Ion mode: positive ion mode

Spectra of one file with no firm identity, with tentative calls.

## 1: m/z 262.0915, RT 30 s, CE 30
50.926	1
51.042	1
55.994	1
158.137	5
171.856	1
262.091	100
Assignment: The ion is C8H18N2NaO4S+. The selected precursor is its M+1 isotope peak.

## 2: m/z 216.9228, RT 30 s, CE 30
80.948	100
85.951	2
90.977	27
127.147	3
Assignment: Reads as inorganic or metal-containing ion.

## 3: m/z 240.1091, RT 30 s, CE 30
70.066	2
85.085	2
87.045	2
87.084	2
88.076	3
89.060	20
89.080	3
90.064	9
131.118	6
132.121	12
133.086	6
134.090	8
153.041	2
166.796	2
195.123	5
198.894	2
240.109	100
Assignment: The ion is C8H19N2O4S+. The selected precursor is its M+1 isotope peak.

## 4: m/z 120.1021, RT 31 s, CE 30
56.050	3
58.066	90 = C3H8N+
74.061	2
76.076	6 = C3H10NO+
84.081	4
102.092	100 = C5H12NO+
103.055	3
120.102	100 = C5H14NO2+ precursor
Assignment: Likely Methyldiethanolamine, CN(CCO)CCO (C5H13NO2, [M+H]+).
Possible structures for C5H13NO2 [M+H]+ (probability): Methyldiethanolamine, CN(CCO)CCO, p=70%; none of these, p=30%

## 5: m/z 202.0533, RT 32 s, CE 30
55.055	1
59.050	5 = C3H7O+
67.055	2
69.071	1
71.050	13 = C4H7O+
79.055	3 = C6H7+
80.050	50 = C5H6N+
81.071	4 = C6H9+
83.086	1
85.029	2
93.070	7 = C7H9+
95.086	2 = C7H11+
97.065	2
97.102	1
102.092	2 = C5H12NO+
105.070	1
107.086	5 = C8H11+
120.081	1
121.101	8
123.011	22 = C3H7O3S+
125.096	7
131.086	3
139.112	18
141.022	3
149.096	7
167.107	4
185.117	3
202.053	100 = C8H12NO3S+ precursor
Assignment: Ion formula probably C8H12NO3S+.

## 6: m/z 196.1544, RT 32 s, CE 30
60.024	4
69.071	11 = C5H9+
76.992	6
79.055	6 = C6H7+
81.034	57 = C5H5O+
89.060	99 = C4H9O2+
90.064	100
91.055	12 = C7H7+
95.050	16 = C6H7O+
97.065	7 = C6H9O+
107.071	11 = C4H11O3+
108.074	6
119.086	15
124.866	5
133.086	9 = C6H13O3+
133.101	27
134.089	29
151.096	7 = C6H15O4+
151.112	9
152.100	6
161.096	9
166.943	5
179.107	14
179.118	7
Assignment: Ion formula probably C8H22NO4+. This spectrum alone may not be enough to confirm it.

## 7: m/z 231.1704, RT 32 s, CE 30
50.007	6
60.082	7 = C3H10N+
75.982	5
84.946	6
99.974	6
122.105	8
123.001	7
123.081	29 = C8H11O+
126.099	6
150.100	11
151.076	100
168.102	82 = C9H14NO2+
186.112	88 = C9H16NO3+
226.768	7
Assignment: Ion formula probably C11H23N2O3+.

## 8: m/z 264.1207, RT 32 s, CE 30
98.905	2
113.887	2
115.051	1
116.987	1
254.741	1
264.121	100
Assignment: The ion is C12H19NNaO4+. Another ion of the same compound would help confirm this.

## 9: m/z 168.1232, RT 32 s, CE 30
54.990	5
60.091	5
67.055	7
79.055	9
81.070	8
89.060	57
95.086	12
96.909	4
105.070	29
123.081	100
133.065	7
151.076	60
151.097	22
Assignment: Ion formula probably C6H18NO4+. This spectrum alone may not be enough to confirm it. Much of the strong signal is not assigned to this ion.

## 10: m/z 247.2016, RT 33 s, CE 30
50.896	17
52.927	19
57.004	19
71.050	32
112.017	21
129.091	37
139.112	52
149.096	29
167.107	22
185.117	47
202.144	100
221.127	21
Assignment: Precursor loses C2H7N to 202.144. Low-mass fragments fit 139.112 C9H15O+, 129.091 C7H13O2+.

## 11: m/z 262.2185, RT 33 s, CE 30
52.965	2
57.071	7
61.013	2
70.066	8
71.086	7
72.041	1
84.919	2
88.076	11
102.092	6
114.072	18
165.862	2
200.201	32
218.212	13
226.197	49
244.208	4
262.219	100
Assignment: Precursor loses 2 H2O to 226.197. Low-mass fragments fit 102.092 C5H12NO+, 88.076 C4H10NO+, 71.086 C5H11+.

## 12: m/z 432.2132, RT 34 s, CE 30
60.045	5 = C2H6NO+
60.909	6
79.909	6
80.948	15
89.060	20
113.018	5
123.044	15 = C7H7O2+
133.086	15
135.044	6
150.055	57 = C8H8NO2+
151.063	19 = C8H9NO2+•
152.071	38 = C8H10NO2+
154.086	5 = C8H12NO2+
176.806	5
177.111	6
192.066	100 = C10H10NO3+
193.073	18 = C10H11NO3+•
194.081	42 = C10H12NO3+
196.097	6 = C10H14NO3+
269.081	32 = C14H11N3O3+•
288.964	5
328.118	37
387.155	63
390.246	6
415.253	15
Assignment: Ion formula probably C22H30N3O6+.

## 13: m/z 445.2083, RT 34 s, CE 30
59.061	100 = C2H7N2+
80.948	3
96.922	2
Assignment: Ion formula probably C22H29N4O6+.

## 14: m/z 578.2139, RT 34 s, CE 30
123.044	11 = C7H7O2+
133.029	4
147.044	6 = C9H7O2+
150.055	43 = C8H8NO2+
151.039	19 = C8H7O3+
151.063	23 = C8H9NO2+•
152.071	11 = C8H10NO2+
192.066	100 = C10H10NO3+
193.073	35 = C10H11NO3+•
194.081	20 = C10H12NO3+
206.081	29 = C11H12NO3+
267.064	10
269.080	15 = C14H11N3O3+•
283.084	5
284.092	4 = C16H14NO4+
286.108	4
312.087	12
325.095	8
326.102	12
328.118	22
343.129	5
384.132	6
385.139	27
387.155	31 = C17H25NO9+•
401.102	4
460.138	6 = C21H22N3O9+
519.175	8
578.213	11 = C30H32N3O9+ precursor
Assignment: Tentatively CC(=O)NCCc1ccc2c(c1)OC(c1ccc3c(c1)OC(NC(C)=O)C(c1ccc(O)c(O)c1)O3)C(NC(C)=O)O2 or a related isomer (C30H31N3O9, [M+H]+). Class: Benzodioxanes.
Possible structures for C30H31N3O9 [M+H]+ (probability): CC(=O)NCCc1ccc2c(c1)OC(NC(C)=O)C(c1ccc3c(c1)OC(NC(C)=O)C(c1ccc(O)c(O)c1)O3)O2, p=11%; CC(=O)NCCc1ccc2c(c1)OC(c1ccc3c(c1)OC(NC(C)=O)C(c1ccc(O)c(O)c1)O3)C(NC(C)=O)O2, p=11%; CC(=O)NCCc1ccc2c(c1)OC(c1ccc3c(c1)OC(c1ccc(O)c(O)c1)C(NC(C)=O)O3)C(NC(C)=O)O2, p=11%; CC(=O)NCCc1ccc2c(c1)OC(NC(C)=O)C(c1ccc3c(c1)OC(c1ccc(O)c(O)c1)C(NC(C)=O)O3)O2, p=10%; none of these, p=57%

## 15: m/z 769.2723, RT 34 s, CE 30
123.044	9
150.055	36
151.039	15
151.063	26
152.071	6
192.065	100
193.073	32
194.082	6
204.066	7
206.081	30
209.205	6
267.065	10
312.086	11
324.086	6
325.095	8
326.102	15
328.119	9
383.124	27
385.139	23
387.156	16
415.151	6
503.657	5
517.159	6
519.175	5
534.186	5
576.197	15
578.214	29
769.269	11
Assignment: Low-mass fragments fit 152.071 C8H10NO2+, 151.039 C8H7O3+, 150.055 C8H8NO2+, 123.044 C7H7O2+.
